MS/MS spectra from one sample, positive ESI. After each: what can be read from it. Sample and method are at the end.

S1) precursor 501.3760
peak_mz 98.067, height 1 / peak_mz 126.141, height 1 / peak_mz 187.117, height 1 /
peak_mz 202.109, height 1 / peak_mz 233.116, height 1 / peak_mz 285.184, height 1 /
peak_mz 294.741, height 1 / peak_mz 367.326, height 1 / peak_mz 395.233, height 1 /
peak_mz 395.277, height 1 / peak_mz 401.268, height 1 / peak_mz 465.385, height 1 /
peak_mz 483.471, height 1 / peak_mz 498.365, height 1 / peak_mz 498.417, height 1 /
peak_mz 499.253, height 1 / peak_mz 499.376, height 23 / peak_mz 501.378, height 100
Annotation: Ion formula probably C26H54NaO7+. This ion alone may not settle the call. RT 7.0 min.

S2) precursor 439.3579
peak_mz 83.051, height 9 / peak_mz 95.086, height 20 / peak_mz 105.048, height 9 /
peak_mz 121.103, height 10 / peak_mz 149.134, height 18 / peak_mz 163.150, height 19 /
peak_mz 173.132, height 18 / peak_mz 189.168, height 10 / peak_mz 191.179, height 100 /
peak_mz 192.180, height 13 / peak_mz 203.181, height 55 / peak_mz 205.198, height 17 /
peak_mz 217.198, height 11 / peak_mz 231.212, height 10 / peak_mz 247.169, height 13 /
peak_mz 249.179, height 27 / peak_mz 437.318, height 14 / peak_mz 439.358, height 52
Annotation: Composition C30H47O2+; not identified further. RT 7.0 min.

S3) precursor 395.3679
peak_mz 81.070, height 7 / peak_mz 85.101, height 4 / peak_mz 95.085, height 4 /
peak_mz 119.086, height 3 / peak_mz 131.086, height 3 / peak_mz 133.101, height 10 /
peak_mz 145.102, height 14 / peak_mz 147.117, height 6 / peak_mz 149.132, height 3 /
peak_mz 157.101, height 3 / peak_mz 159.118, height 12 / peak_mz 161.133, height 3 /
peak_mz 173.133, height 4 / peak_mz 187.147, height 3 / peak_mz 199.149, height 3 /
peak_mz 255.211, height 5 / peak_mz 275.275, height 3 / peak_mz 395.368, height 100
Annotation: Ion formula probably C29H47+. Likely class: Steroids and steroid derivatives. RT 7.0 min.
Structure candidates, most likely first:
- Ikshusterol, CCC(CCC(C)C1CCC2C3C(O)C=C4CC(O)CCC4(C)C3CCC12C)C(C)C as [M+H-2H2O]+, p=0.19
- Stigmast-4-ene-3,6-diol, CCC(CCC(C)C1CCC2C3CC(O)C4=CC(O)CCC4(C)C3CCC12C)C(C)C as [M+H-2H2O]+, p=0.04
- CCC(CCC(C)C1CCC2C3C=CC4=CC=CCC4(C)C3CCC12C)C(C)C as [M+H]+, p=0.04
- not listed, p=0.73
Annotated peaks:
- 81.070: C6H9+
- 85.101: C6H13+
- 95.085: C7H11+
- 119.086: C9H11+
- 131.086: C10H11+
- 133.101: C10H13+
- 145.102: C11H13+
- 147.117: C11H15+
- 149.132: C11H17+
- 157.101: C12H13+
- 159.118: C12H15+
- 161.133: C12H17+
- 255.211: C19H27+
- 395.368: C29H47+ (precursor)

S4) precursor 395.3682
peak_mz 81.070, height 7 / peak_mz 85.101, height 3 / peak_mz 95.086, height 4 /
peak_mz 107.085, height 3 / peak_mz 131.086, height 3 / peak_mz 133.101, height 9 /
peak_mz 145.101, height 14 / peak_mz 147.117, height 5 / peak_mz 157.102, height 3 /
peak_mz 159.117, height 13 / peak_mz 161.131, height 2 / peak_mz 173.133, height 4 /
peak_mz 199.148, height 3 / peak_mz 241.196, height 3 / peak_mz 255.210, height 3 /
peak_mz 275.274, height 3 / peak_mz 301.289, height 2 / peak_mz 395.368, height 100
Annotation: Ion formula probably C29H47+. Likely class: Steroids and steroid derivatives. RT 7.0 min.
Structure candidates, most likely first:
- Ikshusterol, CCC(CCC(C)C1CCC2C3C(O)C=C4CC(O)CCC4(C)C3CCC12C)C(C)C as [M+H-2H2O]+, p=0.19
- Stigmast-4-ene-3,6-diol, CCC(CCC(C)C1CCC2C3CC(O)C4=CC(O)CCC4(C)C3CCC12C)C(C)C as [M+H-2H2O]+, p=0.04
- CCC(CCC(C)C1CCC2C3C=CC4=CC=CCC4(C)C3CCC12C)C(C)C as [M+H]+, p=0.04
- not listed, p=0.73
Annotated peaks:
- 81.070: C6H9+
- 85.101: C6H13+
- 95.086: C7H11+
- 107.085: C8H11+
- 131.086: C10H11+
- 133.101: C10H13+
- 145.101: C11H13+
- 147.117: C11H15+
- 157.102: C12H13+
- 159.117: C12H15+
- 173.133: C13H17+
- 199.148: C15H19+
- 255.210: C19H27+
- 275.274: C20H35+
- 301.289: C22H37+ (C7H10 lost)
- 395.368: C29H47+ (precursor)

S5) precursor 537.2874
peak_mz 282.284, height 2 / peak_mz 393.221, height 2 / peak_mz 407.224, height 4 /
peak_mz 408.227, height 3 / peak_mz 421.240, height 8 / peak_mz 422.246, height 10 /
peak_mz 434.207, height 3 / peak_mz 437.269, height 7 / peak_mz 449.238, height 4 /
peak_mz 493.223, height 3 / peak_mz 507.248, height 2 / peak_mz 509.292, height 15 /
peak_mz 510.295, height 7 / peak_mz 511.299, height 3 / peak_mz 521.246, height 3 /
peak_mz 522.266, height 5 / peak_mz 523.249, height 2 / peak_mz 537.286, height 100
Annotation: C33H37N4O3+; most likely C33H36N4O3 as [M+H]+. No structure assigned. Likely class: Tetrapyrroles and derivatives. RT 7.1 min.
Annotated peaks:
- 393.221: C29H29O+
- 408.227: C24H30N3O3+
- 422.246: C30H32NO+
- 437.269: C29H33N4+
- 493.223: C30H29N4O3+ (C3H8 lost)
- 509.292: C32H37N4O2+ (CO lost)
- 537.286: C33H37N4O3+ (precursor)

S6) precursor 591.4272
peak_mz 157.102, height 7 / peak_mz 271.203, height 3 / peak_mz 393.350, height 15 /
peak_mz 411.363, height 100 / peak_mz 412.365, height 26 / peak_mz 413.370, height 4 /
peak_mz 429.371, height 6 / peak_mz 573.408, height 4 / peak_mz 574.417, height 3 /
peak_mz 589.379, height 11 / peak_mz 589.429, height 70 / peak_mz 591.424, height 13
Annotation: Ion formula probably C35H59O7+. RT 7.1 min.
Structure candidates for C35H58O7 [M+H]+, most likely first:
- CCC(CCC(C)C1CCC2C3C(=O)C=C4CC(OC5OC(CO)C(O)C(O)C5O)CCC4(C)C3CCC12C)C(C)C, p=0.29
- not listed, p=0.71
Annotated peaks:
- 393.350: C29H45+
- 411.363: C29H47O+
- 429.371: C29H49O2+
- 591.424: C35H59O7+ (precursor)

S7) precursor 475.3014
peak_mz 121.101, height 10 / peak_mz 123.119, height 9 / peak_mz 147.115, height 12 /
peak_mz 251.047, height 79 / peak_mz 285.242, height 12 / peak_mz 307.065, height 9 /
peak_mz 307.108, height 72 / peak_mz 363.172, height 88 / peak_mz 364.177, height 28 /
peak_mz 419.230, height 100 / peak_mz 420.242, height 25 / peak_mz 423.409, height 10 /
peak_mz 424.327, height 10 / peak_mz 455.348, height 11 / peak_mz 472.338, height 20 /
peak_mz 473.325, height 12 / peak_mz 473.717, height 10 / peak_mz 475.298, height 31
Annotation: By mass alone: 121.101 C9H13+. RT 7.1 min.

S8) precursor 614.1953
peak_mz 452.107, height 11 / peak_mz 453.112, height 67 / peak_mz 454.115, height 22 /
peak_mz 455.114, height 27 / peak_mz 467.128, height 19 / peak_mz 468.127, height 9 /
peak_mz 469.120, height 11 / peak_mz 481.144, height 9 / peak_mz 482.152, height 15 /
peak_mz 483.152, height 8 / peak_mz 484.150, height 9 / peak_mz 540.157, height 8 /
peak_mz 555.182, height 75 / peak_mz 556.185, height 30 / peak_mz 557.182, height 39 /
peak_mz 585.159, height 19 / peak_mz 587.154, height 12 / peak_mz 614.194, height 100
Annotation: Neutral losses: C5H8O4 to 482.152. RT 7.2 min.

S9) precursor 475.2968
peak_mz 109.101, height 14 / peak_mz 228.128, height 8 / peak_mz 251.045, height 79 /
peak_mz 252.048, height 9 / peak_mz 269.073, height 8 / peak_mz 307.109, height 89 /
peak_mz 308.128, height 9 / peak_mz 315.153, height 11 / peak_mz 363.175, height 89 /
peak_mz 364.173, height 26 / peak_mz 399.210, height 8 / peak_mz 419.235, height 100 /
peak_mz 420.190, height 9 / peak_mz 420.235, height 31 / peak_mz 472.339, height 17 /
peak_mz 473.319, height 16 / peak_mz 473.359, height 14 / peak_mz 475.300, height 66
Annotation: Neutral losses: C4H8 to 419.235. By mass alone: 109.101 C8H13+. RT 7.2 min.

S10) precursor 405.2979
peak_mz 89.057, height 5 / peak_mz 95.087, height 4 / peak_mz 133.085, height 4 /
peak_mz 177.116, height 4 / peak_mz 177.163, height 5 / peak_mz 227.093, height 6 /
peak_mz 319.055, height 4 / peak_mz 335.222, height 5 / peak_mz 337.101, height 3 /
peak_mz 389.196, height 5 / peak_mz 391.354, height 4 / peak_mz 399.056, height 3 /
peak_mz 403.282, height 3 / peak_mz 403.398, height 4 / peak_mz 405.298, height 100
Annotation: Composition C23H42NaO4+; not identified further. This ion alone may not settle the call. RT 7.2 min.

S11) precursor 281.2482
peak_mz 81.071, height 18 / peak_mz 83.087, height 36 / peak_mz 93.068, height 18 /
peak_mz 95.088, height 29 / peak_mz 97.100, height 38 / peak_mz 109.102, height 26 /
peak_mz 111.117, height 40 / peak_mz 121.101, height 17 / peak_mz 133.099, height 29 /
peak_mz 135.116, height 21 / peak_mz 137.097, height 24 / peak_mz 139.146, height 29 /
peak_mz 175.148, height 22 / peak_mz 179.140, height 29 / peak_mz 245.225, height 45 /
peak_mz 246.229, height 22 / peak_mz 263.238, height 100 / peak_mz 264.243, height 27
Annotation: Composition C18H33O2+; not identified further. A better scan would help confirm this. RT 7.2 min.

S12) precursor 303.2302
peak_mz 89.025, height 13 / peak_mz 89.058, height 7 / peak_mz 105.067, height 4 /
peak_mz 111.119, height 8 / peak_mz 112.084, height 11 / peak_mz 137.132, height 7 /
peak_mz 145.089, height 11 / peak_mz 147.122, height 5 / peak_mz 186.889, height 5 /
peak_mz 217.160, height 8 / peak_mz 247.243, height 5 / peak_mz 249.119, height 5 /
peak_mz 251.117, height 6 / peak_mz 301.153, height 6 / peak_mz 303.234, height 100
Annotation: Ion formula probably C20H31O2+. A better scan would help confirm this. RT 7.2 min.

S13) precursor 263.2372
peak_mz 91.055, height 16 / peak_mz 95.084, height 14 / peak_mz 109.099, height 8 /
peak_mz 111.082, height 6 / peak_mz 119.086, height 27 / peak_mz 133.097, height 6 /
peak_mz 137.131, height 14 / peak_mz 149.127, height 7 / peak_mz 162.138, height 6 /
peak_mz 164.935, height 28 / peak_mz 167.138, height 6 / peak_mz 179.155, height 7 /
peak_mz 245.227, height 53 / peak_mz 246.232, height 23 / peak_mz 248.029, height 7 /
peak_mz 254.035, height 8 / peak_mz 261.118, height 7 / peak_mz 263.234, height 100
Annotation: Neutral losses: H2O to 245.227. By mass alone: 119.086 C9H11+, 91.055 C7H7+. Often a marker: 91.055 (benzyl or tropylium); isomers are possible. RT 7.2 min.

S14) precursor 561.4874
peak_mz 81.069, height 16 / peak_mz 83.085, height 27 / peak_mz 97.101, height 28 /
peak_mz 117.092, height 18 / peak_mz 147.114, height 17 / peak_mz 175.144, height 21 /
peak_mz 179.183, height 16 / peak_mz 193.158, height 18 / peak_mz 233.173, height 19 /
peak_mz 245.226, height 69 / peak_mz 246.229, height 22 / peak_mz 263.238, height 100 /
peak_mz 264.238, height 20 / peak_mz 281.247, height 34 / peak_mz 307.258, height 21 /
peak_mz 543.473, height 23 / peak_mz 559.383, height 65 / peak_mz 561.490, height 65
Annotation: Ion formula probably C36H65O4+. A better scan would help confirm this. RT 7.2 min.
Annotated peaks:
- 81.069: C6H9+
- 83.085: C6H11+
- 97.101: C7H13+
- 193.158: C13H21O+
- 245.226: C18H29+
- 263.238: C18H31O+
- 281.247: C18H33O2+
- 561.490: C36H65O4+ (precursor)

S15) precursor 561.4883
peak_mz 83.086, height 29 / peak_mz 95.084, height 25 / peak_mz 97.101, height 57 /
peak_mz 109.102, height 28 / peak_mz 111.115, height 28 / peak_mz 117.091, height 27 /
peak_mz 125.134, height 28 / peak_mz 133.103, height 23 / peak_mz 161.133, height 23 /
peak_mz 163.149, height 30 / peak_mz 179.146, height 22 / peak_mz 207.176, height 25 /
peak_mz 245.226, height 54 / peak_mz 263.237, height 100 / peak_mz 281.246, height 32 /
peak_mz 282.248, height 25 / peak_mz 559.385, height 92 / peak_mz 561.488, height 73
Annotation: Composition C36H65O4+; not identified further. A better scan would help confirm this. RT 7.2 min.

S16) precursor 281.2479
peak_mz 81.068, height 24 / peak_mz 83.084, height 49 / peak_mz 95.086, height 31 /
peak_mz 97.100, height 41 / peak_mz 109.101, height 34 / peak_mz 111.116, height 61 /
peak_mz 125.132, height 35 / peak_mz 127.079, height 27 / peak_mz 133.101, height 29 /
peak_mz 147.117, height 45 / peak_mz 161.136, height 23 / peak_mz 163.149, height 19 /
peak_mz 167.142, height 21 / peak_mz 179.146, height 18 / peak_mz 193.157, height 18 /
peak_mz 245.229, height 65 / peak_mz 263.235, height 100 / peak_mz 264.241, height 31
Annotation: Composition C18H33O2+; not identified further. A better scan would help confirm this. RT 7.2 min.

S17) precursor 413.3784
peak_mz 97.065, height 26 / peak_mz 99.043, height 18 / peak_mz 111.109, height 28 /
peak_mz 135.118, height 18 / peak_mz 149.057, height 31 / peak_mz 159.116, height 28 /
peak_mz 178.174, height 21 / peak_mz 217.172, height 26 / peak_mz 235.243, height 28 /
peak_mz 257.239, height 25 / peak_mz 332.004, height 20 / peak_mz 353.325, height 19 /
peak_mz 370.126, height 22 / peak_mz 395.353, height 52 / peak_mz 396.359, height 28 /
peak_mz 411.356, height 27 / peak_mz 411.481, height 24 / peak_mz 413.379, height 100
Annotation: Ion formula probably C29H49O+. RT 7.3 min.

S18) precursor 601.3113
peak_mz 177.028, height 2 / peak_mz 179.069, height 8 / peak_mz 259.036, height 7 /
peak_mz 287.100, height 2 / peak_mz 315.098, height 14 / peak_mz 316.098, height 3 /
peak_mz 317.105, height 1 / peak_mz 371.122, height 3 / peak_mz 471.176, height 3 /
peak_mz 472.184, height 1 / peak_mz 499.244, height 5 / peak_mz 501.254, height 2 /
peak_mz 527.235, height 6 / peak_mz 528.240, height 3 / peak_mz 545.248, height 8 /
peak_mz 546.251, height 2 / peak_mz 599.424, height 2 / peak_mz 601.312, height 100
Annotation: C28H51NaO10P+; most likely C28H51O10P as [M+Na]+. No structure assigned. RT 7.3 min.
Annotated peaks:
- 177.028: C4H11NaO4P+
- 179.069: C10H11O3+
- 287.100: C11H21NaO5P+
- 371.122: C15H25NaO7P+
- 471.176: C20H33NaO9P+
- 527.235: C24H41NaO9P+ (C4H10O lost)
- 545.248: C24H43NaO10P+ (C4H8 lost)
- 601.312: C28H51NaO10P+ (precursor)

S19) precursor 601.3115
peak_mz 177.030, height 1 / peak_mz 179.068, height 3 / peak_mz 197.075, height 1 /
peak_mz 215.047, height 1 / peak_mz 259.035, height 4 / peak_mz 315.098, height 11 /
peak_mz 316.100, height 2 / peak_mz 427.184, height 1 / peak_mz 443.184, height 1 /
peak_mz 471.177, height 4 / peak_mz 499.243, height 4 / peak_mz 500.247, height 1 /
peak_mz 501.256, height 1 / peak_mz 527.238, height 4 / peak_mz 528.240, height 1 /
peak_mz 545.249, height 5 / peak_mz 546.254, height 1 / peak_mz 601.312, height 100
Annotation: C28H51NaO10P+; most likely C28H51O10P as [M+Na]+. No structure assigned. RT 7.3 min.
Annotated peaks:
- 179.068: C8H12NaO3+
- 259.035: C8H13NaO6P+
- 427.184: C19H33NaO7P+
- 471.177: C20H33NaO9P+
- 501.256: C23H43NaO8P+
- 527.238: C24H41NaO9P+ (C4H10O lost)
- 545.249: C24H43NaO10P+ (C4H8 lost)
- 601.312: C28H51NaO10P+ (precursor)

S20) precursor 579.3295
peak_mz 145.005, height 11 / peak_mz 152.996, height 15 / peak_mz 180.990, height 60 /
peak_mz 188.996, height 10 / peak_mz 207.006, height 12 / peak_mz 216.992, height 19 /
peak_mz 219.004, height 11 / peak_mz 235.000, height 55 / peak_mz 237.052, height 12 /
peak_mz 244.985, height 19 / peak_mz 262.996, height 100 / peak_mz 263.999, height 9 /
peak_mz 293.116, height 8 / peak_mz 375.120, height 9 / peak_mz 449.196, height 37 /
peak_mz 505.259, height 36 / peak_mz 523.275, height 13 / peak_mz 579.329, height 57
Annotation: Ion formula probably C28H52O10P+. RT 7.3 min.

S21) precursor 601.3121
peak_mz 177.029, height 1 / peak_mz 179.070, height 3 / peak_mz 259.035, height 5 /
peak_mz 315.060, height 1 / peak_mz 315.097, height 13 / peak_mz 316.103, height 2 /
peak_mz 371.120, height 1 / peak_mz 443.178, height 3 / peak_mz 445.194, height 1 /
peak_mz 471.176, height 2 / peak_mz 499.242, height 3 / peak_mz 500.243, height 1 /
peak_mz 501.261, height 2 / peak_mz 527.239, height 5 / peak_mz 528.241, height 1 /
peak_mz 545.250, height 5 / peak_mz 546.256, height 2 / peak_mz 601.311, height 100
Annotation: C28H51NaO10P+; most likely C28H51O10P as [M+Na]+. No structure assigned. RT 7.3 min.
Annotated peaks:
- 177.029: C4H11NaO4P+
- 179.070: C10H11O3+
- 315.060: C11H17NaO7P+
- 443.178: C19H33NaO8P+
- 445.194: C19H35NaO8P+
- 471.176: C20H33NaO9P+
- 501.261: C25H42O8P+
- 527.239: C24H41NaO9P+ (C4H10O lost)
- 545.250: C24H43NaO10P+ (C4H8 lost)
- 601.311: C28H51NaO10P+ (precursor)

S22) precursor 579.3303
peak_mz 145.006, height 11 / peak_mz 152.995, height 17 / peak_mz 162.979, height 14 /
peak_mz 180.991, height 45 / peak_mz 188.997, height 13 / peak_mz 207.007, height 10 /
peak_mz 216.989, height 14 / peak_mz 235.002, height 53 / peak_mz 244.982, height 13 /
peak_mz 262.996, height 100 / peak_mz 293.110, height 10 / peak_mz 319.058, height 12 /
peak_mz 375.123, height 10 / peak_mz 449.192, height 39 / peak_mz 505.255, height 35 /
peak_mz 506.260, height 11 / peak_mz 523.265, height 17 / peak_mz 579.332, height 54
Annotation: Ion formula probably C28H52O10P+. RT 7.3 min.

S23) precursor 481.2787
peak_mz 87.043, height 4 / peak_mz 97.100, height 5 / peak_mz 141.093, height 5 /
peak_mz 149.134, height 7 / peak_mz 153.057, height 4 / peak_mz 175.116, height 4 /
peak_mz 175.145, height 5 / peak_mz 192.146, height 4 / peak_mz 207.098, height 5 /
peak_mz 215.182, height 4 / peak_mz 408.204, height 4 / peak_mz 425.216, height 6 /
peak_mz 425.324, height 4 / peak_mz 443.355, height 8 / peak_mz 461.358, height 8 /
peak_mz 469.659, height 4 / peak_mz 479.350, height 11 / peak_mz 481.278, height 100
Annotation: Ion formula probably C24H42NaO8+. This ion alone may not settle the call. RT 7.3 min.

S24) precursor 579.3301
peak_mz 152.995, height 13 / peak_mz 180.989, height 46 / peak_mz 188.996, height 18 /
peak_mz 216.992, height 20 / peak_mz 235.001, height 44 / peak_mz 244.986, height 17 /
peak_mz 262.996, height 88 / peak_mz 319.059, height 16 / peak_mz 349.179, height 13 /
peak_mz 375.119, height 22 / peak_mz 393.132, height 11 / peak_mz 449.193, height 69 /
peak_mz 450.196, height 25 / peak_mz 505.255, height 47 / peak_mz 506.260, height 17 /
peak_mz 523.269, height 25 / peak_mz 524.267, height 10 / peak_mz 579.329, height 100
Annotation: Ion formula probably C28H52O10P+. RT 7.3 min.
Annotated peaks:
- 152.995: C3H6O5P+
- 180.989: C4H6O6P+
- 235.001: C7H8O7P+
- 244.986: C8H6O7P+
- 393.132: C16H26O9P+
- 449.193: C20H34O9P+
- 505.255: C24H42O9P+ (C4H10O lost)
- 579.329: C28H52O10P+ (precursor)

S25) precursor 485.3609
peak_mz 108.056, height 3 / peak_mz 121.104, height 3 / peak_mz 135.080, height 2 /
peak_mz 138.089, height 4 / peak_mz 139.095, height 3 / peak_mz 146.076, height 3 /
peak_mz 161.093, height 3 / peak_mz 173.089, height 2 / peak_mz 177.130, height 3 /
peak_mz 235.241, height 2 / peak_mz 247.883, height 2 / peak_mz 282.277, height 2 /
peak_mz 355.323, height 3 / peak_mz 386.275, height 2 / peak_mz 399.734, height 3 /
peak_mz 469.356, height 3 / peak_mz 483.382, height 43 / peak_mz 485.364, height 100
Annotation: Ion formula probably C31H49O4+. A better scan would help confirm this. RT 7.4 min.

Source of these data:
Source: Homo sapiens
MS platform: maXis
Material: feces
Project: Danone fermentation study
